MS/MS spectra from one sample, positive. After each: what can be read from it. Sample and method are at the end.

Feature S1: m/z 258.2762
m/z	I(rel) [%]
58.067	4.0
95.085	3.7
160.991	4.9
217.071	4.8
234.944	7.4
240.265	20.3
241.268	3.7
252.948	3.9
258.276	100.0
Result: Neutral losses: H2O to 240.265. Fragments with one fitting formula: 58.067 C3H8N+. Eluted at 6.3 min.

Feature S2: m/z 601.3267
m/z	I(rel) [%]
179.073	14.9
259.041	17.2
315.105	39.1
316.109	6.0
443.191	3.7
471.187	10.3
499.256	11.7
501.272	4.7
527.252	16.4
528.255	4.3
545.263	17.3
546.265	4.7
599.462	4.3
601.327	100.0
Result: Neutral losses: C4H8 to 545.263. Ranked ion formulas (unconfirmed): C30H49O12+ (score 0.08, explains 93%). Eluted at 8.2 min.

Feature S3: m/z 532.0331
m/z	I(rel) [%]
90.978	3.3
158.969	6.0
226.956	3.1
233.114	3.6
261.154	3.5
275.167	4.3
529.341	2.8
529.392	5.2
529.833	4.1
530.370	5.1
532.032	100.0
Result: Reads as inorganic or metal-containing ion. A better scan would help confirm this. (p = 0.73). Eluted at 9.6 min.

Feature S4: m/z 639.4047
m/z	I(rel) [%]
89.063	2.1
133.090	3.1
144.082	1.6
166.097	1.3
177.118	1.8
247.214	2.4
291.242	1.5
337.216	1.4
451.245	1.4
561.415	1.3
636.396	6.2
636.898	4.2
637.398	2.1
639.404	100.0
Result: Ion formula probably C33H60NaO10+. Another ion of the same compound would help confirm this. Eluted at 6.9 min.

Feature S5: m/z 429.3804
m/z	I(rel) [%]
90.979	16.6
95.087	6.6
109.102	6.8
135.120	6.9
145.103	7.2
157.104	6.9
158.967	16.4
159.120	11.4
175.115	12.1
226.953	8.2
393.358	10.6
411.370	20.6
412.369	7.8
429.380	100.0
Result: Neutral losses: H2O to 411.370, 2 H2O to 393.358. Fragments with one fitting formula: 109.102 C8H13+, 95.087 C7H11+. Eluted at 9.4 min.

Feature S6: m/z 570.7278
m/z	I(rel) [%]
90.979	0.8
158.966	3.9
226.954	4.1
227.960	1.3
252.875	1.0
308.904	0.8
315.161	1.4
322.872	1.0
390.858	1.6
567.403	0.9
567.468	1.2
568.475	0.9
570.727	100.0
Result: Reads as inorganic or metal-containing ion. A better scan would help confirm this. (p = 0.50). Eluted at 10.0 min.

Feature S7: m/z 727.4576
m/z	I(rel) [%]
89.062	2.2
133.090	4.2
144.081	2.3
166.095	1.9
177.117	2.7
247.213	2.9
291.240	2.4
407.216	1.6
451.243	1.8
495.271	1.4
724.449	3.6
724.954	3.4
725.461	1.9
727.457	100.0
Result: Ion formula probably C37H68NaO12+. Another ion of the same compound would help confirm this. Eluted at 6.9 min.

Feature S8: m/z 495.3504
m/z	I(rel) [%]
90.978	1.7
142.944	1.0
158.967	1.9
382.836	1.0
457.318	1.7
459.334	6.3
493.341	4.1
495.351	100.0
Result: Ranked ion formulas (unconfirmed): C25H51O9+ (score 0.13, explains 56%). Eluted at 8.8 min.

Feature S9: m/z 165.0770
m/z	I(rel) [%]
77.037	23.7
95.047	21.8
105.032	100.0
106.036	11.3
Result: Ranked ion formulas (unconfirmed): C7H9N4O+ (score 0.83, explains 72%). Eluted at 6.8 min.

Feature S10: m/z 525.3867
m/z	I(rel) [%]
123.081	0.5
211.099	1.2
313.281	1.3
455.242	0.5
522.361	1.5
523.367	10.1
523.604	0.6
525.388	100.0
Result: Ranked ion formulas (unconfirmed): C36H49N2O+ (score 0.09, explains 83%). Eluted at 8.5 min.

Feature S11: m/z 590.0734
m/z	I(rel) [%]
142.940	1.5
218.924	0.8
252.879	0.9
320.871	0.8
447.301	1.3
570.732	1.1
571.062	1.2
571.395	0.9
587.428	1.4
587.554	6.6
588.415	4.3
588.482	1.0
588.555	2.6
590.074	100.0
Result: Reads as inorganic or metal-containing ion. A better scan would help confirm this. (p = 0.78). Eluted at 10.2 min.

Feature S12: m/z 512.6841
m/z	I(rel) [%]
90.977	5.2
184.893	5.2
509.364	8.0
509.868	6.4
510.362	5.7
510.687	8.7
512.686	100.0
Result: Reads as inorganic or metal-containing ion. A better scan would help confirm this. (p = 0.59). Eluted at 9.4 min.

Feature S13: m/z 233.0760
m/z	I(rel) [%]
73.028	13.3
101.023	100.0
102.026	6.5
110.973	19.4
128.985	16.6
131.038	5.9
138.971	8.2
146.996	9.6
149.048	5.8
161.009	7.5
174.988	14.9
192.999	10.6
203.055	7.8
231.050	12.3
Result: Ion formula probably C11H14NaO4+. Another ion of the same compound would help confirm this. (p = 0.53). Eluted at 6.3 min.

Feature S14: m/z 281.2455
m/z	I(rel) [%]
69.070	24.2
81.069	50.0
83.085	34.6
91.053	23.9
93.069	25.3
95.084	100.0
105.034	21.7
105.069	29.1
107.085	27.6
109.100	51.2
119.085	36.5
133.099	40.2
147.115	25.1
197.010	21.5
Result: Ion formula probably C18H33O2+. A better scan would help confirm this. (p = 0.86). Eluted at 6.1 min.

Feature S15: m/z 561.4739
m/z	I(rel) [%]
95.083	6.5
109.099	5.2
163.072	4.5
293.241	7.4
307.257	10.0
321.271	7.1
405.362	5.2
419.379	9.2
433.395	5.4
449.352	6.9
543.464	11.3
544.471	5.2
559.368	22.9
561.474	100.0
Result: Neutral losses: H2O to 543.464. Eluted at 6.8 min.

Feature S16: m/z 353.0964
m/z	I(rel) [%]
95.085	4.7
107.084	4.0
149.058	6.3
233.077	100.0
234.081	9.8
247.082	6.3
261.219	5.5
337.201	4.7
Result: Likely formula C18H18O6 ([M+Na]+, ion C18H18NaO6+). A better scan would help confirm this. (p = 0.81). Eluted at 6.1 min.
Chance of each structure for C18H18O6 [M+Na]+: O=C(OCCOCCOC(=O)c1ccccc1O)c1ccccc1 (in silico), p=0.18; none of these, p=0.82

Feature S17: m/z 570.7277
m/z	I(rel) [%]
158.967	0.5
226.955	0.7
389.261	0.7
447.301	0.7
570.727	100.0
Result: Reads as inorganic or metal-containing ion. A better scan would help confirm this. (p = 0.74). Eluted at 10.0 min.

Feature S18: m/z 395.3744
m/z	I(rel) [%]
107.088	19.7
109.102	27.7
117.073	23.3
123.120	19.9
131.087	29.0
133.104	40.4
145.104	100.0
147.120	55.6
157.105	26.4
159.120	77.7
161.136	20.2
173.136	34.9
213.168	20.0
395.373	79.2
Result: Fragments with one fitting formula: 109.102 C8H13+. Eluted at 9.2 min.

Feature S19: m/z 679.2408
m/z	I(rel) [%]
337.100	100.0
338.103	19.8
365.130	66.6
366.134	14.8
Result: Ranked ion formulas (unconfirmed): C36H39O13+ (score 0.22, explains 89%). Eluted at 6.5 min.

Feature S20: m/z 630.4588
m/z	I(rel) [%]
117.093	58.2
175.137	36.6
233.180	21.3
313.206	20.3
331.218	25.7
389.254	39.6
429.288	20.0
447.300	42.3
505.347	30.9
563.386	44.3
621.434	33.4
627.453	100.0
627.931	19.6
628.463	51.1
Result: Ion formula probably C32H65NNaO9+. Another ion of the same compound would help confirm this. Eluted at 8.6 min.

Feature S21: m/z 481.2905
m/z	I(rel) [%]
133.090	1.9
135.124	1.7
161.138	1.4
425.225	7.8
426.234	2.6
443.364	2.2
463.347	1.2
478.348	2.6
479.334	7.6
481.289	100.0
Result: Neutral losses: C4H8 to 425.225. Ion formula probably C32H37N2O2+. A better scan would help confirm this. Eluted at 8.2 min.

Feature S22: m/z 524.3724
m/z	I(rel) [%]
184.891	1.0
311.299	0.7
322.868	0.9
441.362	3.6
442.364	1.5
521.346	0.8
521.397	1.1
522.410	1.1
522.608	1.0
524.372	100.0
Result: Ion formula probably C26H55NO7P+. Eluted at 9.0 min.

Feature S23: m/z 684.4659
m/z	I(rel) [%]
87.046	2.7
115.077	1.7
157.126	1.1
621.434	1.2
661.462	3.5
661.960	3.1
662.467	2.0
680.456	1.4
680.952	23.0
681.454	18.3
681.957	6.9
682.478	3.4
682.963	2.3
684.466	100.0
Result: Fragments with one fitting formula: 115.077 C6H11O2+, 87.046 C4H7O2+. Eluted at 9.2 min.

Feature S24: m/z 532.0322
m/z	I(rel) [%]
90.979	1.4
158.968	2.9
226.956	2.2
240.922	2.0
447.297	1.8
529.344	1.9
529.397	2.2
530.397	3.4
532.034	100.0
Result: Reads as inorganic or metal-containing ion. A better scan would help confirm this. (p = 0.77). Eluted at 9.6 min.

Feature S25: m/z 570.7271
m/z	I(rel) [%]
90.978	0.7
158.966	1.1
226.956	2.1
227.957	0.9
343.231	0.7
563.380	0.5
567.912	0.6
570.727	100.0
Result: Reads as inorganic or metal-containing ion. (p = 0.80). Eluted at 10.0 min.

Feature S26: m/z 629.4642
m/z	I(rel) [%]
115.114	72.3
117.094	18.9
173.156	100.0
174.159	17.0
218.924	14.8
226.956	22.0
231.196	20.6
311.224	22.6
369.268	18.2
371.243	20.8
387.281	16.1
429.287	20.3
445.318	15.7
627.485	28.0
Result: Fragments with one fitting formula: 115.114 C7H15O+. Eluted at 9.9 min.

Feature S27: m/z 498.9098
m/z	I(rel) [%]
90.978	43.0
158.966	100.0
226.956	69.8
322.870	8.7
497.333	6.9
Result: Reads as inorganic or metal-containing ion. (p = 0.80). Eluted at 9.9 min.

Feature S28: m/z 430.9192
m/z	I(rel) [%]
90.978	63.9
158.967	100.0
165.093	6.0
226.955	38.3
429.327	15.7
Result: Likely salt cluster ion: C6H6O12Na7+. (p = 0.84). Eluted at 10.2 min.

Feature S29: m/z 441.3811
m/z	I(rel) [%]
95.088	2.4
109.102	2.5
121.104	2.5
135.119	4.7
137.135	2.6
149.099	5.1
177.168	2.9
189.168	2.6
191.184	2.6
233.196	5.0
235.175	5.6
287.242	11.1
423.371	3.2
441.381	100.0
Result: Neutral losses: H2O to 423.371. Fragments with one fitting formula: 135.119 C10H15+, 109.102 C8H13+. Eluted at 8.9 min.

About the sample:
Organism or sample type: Homo sapiens
Acquired on: impact
Sample: material: feces; extract: methanol-water (1:1); method: C18 reverse phase, positive ESI, Bruker Maxis Impact; clinical group: healthy
Data set: SEED Grants - - Fecal
Repository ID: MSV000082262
